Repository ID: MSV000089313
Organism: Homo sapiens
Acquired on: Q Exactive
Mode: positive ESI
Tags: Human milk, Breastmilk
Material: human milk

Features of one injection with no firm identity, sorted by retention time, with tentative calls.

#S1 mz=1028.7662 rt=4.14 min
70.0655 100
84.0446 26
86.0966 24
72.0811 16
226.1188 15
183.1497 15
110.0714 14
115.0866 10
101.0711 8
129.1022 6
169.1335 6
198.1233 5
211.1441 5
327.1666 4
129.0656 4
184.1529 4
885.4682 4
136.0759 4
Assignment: Small ions: 169.1335 C9H17N2O+, 129.1022 C6H13N2O+, 115.0866 C5H11N2O+, 110.0714 C5H8N3+, 101.0711 C4H9N2O+, 86.0966 C5H12N+, 84.0446 C4H6NO+, 72.0811 C4H10N+, 70.0655 C4H8N+. Often a marker: 86.0966 (leucine or isoleucine immonium), 84.0446 (glutamate or glutamine fragment), 70.0655 (proline immonium); isomers are possible.

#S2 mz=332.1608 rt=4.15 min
164.0707 100 C9H10NO2+ from *Cc1ccc(NC(=O)OC)cc1
132.0444 11 C8H6NO+
165.0741 11
315.1340 6 C17H19N2O4+ (NH3 lost)
316.1372 1
Assignment: Likely COC(=O)Nc1ccc(Cc2ccc(NC(=O)OC)cc2)cc1 (C17H18N2O4, [M+NH4]+). Class: Benzene and substituted derivatives. Confidence 0.80.
Chance of each structure for C17H18N2O4 [M+NH4]+: COC(=O)Nc1ccc(Cc2ccc(NC(=O)OC)cc2)cc1: 80%; none of these: 20%

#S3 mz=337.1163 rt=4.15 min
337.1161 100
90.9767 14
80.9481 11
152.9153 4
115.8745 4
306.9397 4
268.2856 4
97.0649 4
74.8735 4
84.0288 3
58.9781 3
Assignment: Ion formula C17H18N2NaO4+; adduct and structure open. This ion alone may not settle the call.

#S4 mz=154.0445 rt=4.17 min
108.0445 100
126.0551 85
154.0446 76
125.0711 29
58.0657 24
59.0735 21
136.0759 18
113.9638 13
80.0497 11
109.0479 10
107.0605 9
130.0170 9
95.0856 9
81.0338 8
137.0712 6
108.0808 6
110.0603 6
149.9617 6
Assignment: Small ions: 107.0605 C6H7N2+, 81.0338 C5H5O+, 80.0497 C5H6N+.

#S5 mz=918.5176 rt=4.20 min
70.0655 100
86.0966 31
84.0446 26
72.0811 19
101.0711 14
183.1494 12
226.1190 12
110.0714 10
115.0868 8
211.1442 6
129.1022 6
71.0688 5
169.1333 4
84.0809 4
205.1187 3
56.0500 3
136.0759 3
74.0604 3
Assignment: Small ions: 129.1022 C6H13N2O+, 115.0868 C5H11N2O+, 110.0714 C5H8N3+, 101.0711 C4H9N2O+, 86.0966 C5H12N+, 84.0446 C4H6NO+, 72.0811 C4H10N+, 70.0655 C4H8N+. Often a marker: 86.0966 (leucine or isoleucine immonium), 84.0446 (glutamate or glutamine fragment), 70.0655 (proline immonium); isomers are possible.

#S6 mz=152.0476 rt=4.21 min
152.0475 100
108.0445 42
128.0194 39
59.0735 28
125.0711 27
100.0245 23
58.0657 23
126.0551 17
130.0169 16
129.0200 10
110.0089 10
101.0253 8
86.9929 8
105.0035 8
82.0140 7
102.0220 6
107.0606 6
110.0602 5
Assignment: Small ions: 108.0445 C6H6NO+, 58.0657 C3H8N+.

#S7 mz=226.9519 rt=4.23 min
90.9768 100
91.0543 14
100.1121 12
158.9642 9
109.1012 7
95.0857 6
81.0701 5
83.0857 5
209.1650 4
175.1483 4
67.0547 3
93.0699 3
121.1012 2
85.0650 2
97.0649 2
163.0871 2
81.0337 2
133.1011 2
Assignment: Reads as salt cluster ion (C3H3O6Na4+). Confidence 0.97.

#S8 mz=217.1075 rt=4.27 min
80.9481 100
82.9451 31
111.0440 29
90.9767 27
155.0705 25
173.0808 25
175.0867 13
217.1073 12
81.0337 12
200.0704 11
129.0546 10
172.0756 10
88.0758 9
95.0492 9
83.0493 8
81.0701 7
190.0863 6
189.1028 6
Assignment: Ion formula probably C10H17O5+. This spectrum alone may not be enough to confirm it. Some main peaks are unassigned, so the spectrum may be mixed.

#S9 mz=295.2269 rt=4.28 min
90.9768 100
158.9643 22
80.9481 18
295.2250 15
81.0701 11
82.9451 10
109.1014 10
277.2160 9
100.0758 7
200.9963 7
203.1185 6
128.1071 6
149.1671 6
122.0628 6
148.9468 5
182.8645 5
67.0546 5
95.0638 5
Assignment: Ion formula C18H31O3+; adduct and structure open. This scan alone may not settle the call. Some main peaks are unassigned, so the spectrum may be mixed.

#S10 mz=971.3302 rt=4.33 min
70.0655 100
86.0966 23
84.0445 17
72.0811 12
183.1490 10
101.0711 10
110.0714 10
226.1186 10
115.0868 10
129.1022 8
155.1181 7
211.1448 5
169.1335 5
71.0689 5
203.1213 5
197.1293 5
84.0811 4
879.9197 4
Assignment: Small ions: 169.1335 C9H17N2O+, 155.1181 C8H15N2O+, 129.1022 C6H13N2O+, 115.0868 C5H11N2O+, 110.0714 C5H8N3+, 101.0711 C4H9N2O+, 86.0966 C5H12N+, 84.0445 C4H6NO+, 72.0811 C4H10N+, 70.0655 C4H8N+. Often a marker: 86.0966 (leucine or isoleucine immonium), 84.0445 (glutamate or glutamine fragment), 70.0655 (proline immonium); isomers are possible.

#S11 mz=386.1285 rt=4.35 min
386.1285 100 precursor
229.1088 57 C12H13N4O+ (C6H7NO2S lost)
230.1167 31 C12H14N4O+•
231.1246 25 C12H15N4O+ (C6H5NO2S lost)
156.0114 11 C6H6NO2S+
293.2948 9
350.9321 8
134.0092 7
90.9766 7
318.7942 7
157.0925 7
100.8612 6
298.2194 6
53.0076 6
Assignment: Ion C18H20N5O3S+, likely [M+H]+ of C18H19N5O3S; structure open. Confidence 0.87.
Chance of each structure for C18H19N5O3S [M+H]+: Nc1ccc(S(=O)(=O)Nc2nc3ccccc3nc2N2CCOCC2)cc1: 26%; none of these: 74%

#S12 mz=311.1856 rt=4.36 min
209.1174 100 C12H17O3+ (C5H10O2 lost)
237.1125 68 C13H17O4+ (C4H10O lost)
255.1232 16 C13H19O5+ (C4H8 lost)
238.1159 12
57.0704 12 C4H9+
181.0498 9 C9H9O4+ (C8H18O lost)
210.1206 8
153.0547 5 C8H9O3+ (C9H18O2 lost)
191.1069 4
156.0106 4
90.9768 4
107.9669 4
293.1756 4
188.0725 4
256.2657 3
265.1787 3
115.8904 3
77.9333 3
Assignment: Ion C17H27O5+, likely [M+H]+ of C17H26O5; structure open. Confidence 0.81.

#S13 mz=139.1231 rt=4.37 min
139.1231 100 precursor
74.0968 31 C4H12N+ (C4H3N lost)
122.0601 15
94.0652 15 C6H8N+ (C2H7N lost)
116.9720 14
111.9685 13
113.9639 11
70.0656 11 C4H8N+ (C4H7N lost)
97.0762 10 C5H9N2+ (C3H6 lost)
98.0965 10 C6H12N+ (C2H3N lost)
121.0761 7
111.0917 6 C6H11N2+ (C2H4 lost)
112.0996 5
97.0651 5
81.0337 4
112.0393 4
112.9665 4
96.0809 4 C6H10N+ (C2H5N lost)
Assignment: Ion formula probably C8H15N2+. Confidence 0.88.

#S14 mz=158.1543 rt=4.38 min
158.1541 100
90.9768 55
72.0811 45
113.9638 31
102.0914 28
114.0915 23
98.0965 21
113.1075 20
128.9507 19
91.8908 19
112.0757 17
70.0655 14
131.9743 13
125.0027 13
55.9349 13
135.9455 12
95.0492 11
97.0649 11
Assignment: Ion C9H20NO+, likely [M+H]+ of C9H19NO; structure open. Some main peaks are unassigned, so the spectrum may be mixed.

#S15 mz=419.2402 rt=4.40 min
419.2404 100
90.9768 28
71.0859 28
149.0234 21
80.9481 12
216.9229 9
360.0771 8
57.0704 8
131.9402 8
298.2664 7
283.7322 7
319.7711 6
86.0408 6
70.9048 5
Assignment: Ion formula C22H36NaO6+; adduct and structure open. This ion alone may not settle the call.

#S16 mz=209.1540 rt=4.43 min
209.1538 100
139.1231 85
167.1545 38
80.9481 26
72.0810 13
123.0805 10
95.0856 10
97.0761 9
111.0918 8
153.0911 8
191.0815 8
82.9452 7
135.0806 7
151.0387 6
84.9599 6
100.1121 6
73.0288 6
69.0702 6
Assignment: Ion formula probably C13H21O2+. This scan alone may not settle the call. Some main peaks are unassigned, so the spectrum may be mixed.

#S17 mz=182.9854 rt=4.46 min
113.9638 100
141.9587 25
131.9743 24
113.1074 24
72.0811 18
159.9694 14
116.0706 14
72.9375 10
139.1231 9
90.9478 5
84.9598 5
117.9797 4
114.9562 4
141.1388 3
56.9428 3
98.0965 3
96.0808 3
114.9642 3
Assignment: Likely inorganic or metal-containing ion. Confidence 0.80.

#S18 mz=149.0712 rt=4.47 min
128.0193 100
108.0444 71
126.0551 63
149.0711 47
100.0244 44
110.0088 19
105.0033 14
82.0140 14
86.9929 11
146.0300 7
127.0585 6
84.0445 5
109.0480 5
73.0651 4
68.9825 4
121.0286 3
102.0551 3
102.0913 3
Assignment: Ion formula probably C8H9N2O+. Some main peaks are unassigned, so the spectrum may be mixed.

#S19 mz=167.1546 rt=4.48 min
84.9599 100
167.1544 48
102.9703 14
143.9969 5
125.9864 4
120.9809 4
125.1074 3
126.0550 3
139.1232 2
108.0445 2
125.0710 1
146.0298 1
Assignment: Ion formula probably C10H19N2+. This spectrum alone may not be enough to confirm it. Some main peaks are unassigned, so the spectrum may be mixed.

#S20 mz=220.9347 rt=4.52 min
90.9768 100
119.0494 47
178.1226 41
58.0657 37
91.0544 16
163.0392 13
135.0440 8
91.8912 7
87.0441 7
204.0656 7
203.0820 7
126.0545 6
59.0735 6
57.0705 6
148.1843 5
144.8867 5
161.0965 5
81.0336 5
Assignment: Unassigned.

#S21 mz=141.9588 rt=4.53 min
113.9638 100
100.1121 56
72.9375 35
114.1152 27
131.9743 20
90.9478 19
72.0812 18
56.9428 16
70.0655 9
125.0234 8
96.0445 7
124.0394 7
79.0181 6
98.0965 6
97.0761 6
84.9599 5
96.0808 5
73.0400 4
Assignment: Likely inorganic or metal-containing ion. Confidence 0.80.

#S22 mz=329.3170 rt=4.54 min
268.2638 100 C17H34NO+ (C2H7NO lost)
98.9842 22
269.2668 20
329.3163 12 precursor
80.9483 7
109.1012 6 C8H13+
90.9767 5
95.0856 4 C7H11+
69.0702 4 C5H9+
295.2286 4
123.0806 3
97.0649 3
81.0702 3
176.8539 3
290.3209 3
234.0748 3
128.8652 3
93.0702 3
Assignment: Tentatively N,N-dimethyl-3-(tetradecanoylamino)propan-1-amine oxide, CCCCCCCCCCCCCC(=O)NCCC[N+](C)(C)[O-] or a related isomer (C19H40N2O2, [M+H]+). Class: Fatty Acyls. Confidence 0.69.
Chance of each structure for C19H40N2O2 [M+H]+: N,N-dimethyl-3-(tetradecanoylamino)propan-1-amine oxide, CCCCCCCCCCCCCC(=O)NCCC[N+](C)(C)[O-]: 69%; none of these: 31%

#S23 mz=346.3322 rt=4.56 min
346.3317 100 precursor
284.2951 49 C18H38NO+ (C2H6O2 lost)
80.9481 22
88.0758 10 C4H10NO+
285.2988 9
102.0916 8 C5H12NO+
90.9766 5
70.0655 5 C4H8N+
95.0857 4 C7H11+
109.1017 4 C8H13+
91.8915 4
121.1010 4 C9H13+
226.7869 4
74.0967 3 C4H12N+
339.9921 3
327.3050 3
74.9403 3
Assignment: Tentatively 2-[2-(2-hydroxyethoxy)ethyl-tetradecylamino]ethanol, CCCCCCCCCCCCCCN(CCO)CCOCCO or a related isomer (C20H43NO3, [M+H]+). Confidence 0.59.
Chance of each structure for C20H43NO3 [M+H]+: 2-[2-(2-hydroxyethoxy)ethyl-tetradecylamino]ethanol, CCCCCCCCCCCCCCN(CCO)CCOCCO: 59%; none of these: 41%

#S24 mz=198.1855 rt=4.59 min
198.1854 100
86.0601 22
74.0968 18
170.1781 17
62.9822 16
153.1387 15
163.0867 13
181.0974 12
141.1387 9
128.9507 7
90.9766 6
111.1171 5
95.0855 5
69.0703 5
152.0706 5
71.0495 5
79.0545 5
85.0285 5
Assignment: Ion C12H24NO+, likely [M+H]+ of C12H23NO; structure open.

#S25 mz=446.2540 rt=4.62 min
119.0857 100 C9H11+
135.0805 30 C9H11O+
120.0890 10
107.0856 6 C8H11+
69.0339 4 C4H5O+
136.0839 3
129.0548 3
147.0654 3
105.0699 3
415.2124 3
281.1385 2
133.0650 2
83.0493 2
111.0442 2
85.0286 1
81.0337 1
61.0289 1
416.2147 1
Assignment: Ion C25H36NO6+, likely [M+NH4]+ of C25H32O6; structure open. Confidence 0.89.
Chance of each structure for C25H32O6 [M+NH4]+: Cc1ccc(C2OC(C(O)CO)C3OC(c4ccc(C)c(C)c4)OC(C)C3O2)cc1C: 13%; Cc1ccc(C2OC3COC(c4ccc(C(C)C)cc4)OC3C(C(O)CO)O2)cc1C: 9%; Cc1ccc(C2OCC3OC(c4ccc(C(C)C)cc4)OC(C(O)CO)C3O2)cc1C: 5%; none of these: 73%
